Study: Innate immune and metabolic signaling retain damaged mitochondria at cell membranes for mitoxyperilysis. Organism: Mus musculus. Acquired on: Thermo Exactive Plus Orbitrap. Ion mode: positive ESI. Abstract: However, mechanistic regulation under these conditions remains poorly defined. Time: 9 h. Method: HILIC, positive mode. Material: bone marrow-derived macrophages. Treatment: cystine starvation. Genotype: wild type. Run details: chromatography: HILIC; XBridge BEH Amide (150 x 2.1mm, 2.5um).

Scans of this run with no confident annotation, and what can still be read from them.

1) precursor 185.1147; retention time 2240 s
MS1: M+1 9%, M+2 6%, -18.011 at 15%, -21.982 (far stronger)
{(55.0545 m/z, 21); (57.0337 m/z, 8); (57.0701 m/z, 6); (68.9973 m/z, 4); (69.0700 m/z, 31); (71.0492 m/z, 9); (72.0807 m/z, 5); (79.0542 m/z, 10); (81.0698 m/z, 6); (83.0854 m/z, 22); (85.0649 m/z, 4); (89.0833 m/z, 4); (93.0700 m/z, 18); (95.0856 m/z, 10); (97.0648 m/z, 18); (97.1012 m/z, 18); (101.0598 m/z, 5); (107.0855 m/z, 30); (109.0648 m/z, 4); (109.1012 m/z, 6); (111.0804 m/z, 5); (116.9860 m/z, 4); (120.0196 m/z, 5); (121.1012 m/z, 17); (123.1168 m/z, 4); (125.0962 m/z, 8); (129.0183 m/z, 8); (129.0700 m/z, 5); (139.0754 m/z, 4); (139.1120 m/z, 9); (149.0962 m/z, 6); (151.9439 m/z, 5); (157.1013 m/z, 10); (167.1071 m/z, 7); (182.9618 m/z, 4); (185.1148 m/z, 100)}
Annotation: Low-mass fragments fit 111.0804 C7H11O+, 109.0648 C7H9O+, 57.0701 C4H9+.

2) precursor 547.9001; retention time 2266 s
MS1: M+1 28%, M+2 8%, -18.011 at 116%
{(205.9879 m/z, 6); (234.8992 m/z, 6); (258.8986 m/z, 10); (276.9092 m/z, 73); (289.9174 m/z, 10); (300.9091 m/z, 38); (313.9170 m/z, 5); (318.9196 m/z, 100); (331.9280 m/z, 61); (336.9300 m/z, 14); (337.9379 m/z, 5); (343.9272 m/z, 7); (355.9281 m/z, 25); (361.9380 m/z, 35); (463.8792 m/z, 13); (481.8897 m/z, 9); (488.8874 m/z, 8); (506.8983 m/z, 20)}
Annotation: Likely inorganic or metal-containing ion.

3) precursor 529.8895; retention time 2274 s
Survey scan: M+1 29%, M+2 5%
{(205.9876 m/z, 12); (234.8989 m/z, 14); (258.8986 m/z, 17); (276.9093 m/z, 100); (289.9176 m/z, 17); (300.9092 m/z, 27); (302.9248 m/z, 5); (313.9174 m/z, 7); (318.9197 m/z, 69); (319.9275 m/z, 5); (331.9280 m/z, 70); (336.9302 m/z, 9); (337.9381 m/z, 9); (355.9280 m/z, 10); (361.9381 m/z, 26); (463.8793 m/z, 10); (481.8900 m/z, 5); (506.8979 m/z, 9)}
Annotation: Likely inorganic or metal-containing ion.

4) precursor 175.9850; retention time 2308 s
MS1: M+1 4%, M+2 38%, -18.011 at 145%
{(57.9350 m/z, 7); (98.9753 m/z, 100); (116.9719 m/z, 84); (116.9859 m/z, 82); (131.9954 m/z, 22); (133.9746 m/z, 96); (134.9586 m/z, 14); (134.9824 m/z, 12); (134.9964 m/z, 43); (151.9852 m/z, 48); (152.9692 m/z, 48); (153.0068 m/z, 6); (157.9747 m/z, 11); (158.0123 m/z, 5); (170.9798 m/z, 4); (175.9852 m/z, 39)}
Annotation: Likely inorganic or metal-containing ion.

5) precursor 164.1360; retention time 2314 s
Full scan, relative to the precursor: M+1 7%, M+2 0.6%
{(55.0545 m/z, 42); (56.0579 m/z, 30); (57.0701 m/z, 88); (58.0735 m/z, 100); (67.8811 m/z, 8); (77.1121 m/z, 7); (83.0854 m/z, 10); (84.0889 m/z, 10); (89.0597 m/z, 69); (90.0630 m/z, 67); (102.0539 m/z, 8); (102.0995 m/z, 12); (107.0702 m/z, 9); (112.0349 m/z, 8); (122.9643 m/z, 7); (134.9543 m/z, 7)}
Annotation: Unassigned.

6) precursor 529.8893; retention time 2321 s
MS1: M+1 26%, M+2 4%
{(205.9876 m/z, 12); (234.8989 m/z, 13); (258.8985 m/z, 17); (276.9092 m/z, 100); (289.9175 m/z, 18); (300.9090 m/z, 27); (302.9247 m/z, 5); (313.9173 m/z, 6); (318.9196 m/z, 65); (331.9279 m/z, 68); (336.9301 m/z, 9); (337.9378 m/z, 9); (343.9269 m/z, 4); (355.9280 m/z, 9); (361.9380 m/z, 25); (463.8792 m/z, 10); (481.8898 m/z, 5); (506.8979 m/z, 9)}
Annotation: Likely inorganic or metal-containing ion.

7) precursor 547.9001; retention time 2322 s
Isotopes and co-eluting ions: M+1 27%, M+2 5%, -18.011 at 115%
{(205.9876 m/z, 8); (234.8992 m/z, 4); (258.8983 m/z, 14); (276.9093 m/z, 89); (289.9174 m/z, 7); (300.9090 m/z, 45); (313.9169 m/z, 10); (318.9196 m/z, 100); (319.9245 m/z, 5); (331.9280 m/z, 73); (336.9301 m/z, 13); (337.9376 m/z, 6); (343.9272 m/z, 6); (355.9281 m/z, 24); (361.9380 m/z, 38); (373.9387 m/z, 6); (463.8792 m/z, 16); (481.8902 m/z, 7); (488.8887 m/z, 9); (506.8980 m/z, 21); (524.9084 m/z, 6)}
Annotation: Likely inorganic or metal-containing ion.

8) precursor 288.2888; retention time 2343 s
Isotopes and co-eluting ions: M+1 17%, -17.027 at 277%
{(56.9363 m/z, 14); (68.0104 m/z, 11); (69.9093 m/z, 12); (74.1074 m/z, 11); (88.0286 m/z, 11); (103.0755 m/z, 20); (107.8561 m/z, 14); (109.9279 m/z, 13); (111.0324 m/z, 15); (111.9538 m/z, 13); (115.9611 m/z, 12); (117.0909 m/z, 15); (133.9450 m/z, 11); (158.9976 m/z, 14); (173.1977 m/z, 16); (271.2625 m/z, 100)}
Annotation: Composition C17H38NO2+; not identified further.

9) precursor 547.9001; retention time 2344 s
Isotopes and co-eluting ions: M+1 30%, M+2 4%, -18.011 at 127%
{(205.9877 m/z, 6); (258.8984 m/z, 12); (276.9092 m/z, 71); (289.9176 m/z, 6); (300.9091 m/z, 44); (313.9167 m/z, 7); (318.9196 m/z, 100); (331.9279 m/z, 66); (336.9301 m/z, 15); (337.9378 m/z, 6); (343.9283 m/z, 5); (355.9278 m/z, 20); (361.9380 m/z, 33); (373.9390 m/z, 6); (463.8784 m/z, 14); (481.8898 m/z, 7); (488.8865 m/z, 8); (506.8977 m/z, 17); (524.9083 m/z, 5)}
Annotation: Likely inorganic or metal-containing ion.

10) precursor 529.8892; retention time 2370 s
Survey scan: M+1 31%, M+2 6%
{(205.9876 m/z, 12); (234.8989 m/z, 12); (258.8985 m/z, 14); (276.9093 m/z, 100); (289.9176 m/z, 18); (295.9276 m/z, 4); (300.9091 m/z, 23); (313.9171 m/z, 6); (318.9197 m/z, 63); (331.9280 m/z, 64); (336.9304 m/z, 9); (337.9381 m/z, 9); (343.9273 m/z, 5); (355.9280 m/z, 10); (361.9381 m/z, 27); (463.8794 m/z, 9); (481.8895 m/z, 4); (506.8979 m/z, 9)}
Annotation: Likely inorganic or metal-containing ion.

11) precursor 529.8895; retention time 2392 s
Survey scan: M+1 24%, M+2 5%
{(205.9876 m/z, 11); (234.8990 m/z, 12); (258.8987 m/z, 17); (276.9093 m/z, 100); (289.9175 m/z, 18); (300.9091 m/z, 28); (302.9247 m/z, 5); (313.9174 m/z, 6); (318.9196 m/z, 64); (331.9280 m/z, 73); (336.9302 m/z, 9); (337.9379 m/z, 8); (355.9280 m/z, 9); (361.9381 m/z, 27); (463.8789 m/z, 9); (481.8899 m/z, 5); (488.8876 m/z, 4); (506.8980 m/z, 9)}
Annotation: Likely inorganic or metal-containing ion.

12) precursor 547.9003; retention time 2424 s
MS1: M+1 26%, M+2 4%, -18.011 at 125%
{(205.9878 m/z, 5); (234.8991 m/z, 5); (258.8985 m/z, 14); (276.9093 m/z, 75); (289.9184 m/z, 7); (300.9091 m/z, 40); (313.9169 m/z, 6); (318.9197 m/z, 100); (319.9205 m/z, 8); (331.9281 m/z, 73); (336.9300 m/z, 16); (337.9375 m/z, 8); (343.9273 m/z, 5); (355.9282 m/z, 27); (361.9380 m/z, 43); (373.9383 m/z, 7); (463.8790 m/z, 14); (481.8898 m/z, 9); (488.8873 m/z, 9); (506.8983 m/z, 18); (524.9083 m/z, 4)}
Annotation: Likely inorganic or metal-containing ion.

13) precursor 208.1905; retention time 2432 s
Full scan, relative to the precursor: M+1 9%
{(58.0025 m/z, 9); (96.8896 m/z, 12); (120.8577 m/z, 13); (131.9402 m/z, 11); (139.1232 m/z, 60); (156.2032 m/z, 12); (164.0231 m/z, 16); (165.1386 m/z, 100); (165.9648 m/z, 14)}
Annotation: Not annotated.

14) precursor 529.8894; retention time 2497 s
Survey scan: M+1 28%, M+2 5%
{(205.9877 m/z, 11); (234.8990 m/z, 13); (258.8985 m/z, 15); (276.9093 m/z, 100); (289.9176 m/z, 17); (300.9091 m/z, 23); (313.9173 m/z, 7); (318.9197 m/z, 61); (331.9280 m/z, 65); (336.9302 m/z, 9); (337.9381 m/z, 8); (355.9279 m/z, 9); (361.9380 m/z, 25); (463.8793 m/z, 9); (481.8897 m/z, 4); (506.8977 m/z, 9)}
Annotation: Likely inorganic or metal-containing ion.

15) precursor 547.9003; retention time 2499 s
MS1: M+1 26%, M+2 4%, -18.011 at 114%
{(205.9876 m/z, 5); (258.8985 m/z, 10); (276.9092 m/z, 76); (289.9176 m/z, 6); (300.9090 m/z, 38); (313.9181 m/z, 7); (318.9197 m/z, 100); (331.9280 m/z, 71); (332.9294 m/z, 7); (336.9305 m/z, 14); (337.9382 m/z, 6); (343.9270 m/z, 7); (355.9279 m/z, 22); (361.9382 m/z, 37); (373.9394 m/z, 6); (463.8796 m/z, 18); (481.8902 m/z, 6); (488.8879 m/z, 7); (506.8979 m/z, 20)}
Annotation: Likely inorganic or metal-containing ion.

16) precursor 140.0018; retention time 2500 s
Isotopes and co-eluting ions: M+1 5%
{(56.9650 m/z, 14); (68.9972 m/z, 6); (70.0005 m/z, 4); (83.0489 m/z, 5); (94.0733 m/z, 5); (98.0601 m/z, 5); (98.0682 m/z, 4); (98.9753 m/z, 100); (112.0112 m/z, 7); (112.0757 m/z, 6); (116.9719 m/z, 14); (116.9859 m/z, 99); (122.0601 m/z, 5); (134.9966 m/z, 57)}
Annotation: Likely inorganic or metal-containing ion.
